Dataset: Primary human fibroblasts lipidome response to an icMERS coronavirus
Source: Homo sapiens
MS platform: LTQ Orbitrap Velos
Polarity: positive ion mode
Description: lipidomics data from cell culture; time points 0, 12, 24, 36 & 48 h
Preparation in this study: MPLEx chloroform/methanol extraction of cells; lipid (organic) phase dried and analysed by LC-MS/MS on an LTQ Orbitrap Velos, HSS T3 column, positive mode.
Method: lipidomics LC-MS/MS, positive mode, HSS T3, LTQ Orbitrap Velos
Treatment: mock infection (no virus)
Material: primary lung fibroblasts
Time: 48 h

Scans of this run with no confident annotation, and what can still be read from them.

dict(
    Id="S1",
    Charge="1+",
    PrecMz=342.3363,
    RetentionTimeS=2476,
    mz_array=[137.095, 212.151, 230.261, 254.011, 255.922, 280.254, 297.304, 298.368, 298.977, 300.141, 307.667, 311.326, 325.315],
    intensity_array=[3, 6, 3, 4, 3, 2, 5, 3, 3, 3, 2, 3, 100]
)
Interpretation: Best ion formula, uncertain: C21H44NO2+.

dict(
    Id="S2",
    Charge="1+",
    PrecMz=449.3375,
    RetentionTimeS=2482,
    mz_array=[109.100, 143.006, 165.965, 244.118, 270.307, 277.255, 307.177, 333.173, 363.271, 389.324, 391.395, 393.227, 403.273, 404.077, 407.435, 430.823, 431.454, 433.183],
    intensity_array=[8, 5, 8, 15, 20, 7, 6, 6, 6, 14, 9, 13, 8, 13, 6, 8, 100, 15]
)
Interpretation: Best ion formula, uncertain: C26H45N2O4+. A better scan would help confirm this. Much of the strong signal is not assigned to this ion.

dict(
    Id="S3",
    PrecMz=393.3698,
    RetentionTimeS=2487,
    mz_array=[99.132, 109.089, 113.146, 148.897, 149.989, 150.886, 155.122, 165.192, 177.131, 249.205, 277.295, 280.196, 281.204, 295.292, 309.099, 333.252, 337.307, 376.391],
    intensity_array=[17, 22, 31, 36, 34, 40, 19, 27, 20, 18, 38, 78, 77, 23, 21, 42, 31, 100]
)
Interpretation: Losses from the precursor: C4H8 to 337.307. Formula: undetermined. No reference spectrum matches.
